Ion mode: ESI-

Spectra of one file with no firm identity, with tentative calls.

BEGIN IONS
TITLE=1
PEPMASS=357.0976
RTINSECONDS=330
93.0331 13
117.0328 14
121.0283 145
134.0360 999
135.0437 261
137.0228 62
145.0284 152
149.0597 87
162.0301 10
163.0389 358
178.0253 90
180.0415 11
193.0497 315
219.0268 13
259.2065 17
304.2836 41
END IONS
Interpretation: Composition C19H17O7-; not identified further.

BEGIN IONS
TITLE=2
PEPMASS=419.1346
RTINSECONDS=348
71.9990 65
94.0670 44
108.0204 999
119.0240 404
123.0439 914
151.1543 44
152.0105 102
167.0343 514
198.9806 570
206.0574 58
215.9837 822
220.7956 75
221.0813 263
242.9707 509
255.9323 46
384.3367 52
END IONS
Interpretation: C21H23O9-; most likely C21H24O9 as [M-H]-. No structure assigned.

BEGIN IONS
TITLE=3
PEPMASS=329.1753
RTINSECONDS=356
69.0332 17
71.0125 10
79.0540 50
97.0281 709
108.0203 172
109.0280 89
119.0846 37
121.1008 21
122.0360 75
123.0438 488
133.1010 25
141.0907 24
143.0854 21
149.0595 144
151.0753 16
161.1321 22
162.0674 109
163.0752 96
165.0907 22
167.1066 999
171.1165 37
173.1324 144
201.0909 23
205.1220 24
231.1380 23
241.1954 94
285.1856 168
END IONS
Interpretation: C20H25O4-; most likely C20H26O4 as [M-H]-. No structure assigned.

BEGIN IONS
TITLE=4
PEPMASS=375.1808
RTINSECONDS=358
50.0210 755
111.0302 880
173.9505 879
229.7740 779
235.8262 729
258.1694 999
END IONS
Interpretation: Composition C21H27O6-; not identified further. This ion alone may not settle the call. Some main peaks are unassigned, so the spectrum may be mixed.

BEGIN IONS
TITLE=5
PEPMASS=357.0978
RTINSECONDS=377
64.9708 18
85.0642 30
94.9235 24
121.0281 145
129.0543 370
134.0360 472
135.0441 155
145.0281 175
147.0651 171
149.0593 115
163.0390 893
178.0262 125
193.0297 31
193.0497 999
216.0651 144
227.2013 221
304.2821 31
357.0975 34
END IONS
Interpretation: Composition C19H17O7-; not identified further.

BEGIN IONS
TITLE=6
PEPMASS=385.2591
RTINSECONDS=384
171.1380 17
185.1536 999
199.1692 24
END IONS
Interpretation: Best ion formula, uncertain: C21H37O6-. This scan alone may not settle the call.

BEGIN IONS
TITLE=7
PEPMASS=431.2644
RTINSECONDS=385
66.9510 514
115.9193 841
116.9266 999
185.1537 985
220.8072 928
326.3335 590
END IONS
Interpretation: Best ion formula, uncertain: C22H39O8-. This ion alone may not settle the call. Some main peaks are unassigned, so the spectrum may be mixed.

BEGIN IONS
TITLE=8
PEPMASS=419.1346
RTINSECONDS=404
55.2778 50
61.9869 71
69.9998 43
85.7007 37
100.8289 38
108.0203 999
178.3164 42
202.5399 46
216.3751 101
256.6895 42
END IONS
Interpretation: Best ion formula, uncertain: C21H23O9-. This scan alone may not settle the call.

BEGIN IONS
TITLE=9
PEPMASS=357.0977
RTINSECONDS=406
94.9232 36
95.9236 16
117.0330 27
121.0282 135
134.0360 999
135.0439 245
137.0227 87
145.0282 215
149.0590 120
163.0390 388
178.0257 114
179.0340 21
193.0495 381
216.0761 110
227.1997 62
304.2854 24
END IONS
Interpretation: Composition C19H17O7-; not identified further.

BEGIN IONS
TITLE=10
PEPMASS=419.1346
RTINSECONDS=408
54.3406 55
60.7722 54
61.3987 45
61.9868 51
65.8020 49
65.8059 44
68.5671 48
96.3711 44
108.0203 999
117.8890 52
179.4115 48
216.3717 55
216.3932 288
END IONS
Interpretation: Best ion formula, uncertain: C21H23O9-. This scan alone may not settle the call.

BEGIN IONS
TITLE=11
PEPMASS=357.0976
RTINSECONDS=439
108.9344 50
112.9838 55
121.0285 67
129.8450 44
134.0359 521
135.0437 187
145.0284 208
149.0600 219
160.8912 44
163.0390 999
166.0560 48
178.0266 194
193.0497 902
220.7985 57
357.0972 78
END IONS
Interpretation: Composition C19H17O7-; not identified further.

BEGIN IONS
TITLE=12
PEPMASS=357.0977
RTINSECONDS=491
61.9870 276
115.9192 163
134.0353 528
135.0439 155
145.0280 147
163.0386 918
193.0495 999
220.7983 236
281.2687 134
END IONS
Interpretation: Composition C19H17O7-; not identified further.

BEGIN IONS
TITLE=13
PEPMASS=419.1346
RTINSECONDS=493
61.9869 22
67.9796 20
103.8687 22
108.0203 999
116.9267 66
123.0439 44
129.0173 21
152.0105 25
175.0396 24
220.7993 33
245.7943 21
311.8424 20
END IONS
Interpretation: Best ion formula, uncertain: C21H23O9-. This scan alone may not settle the call.
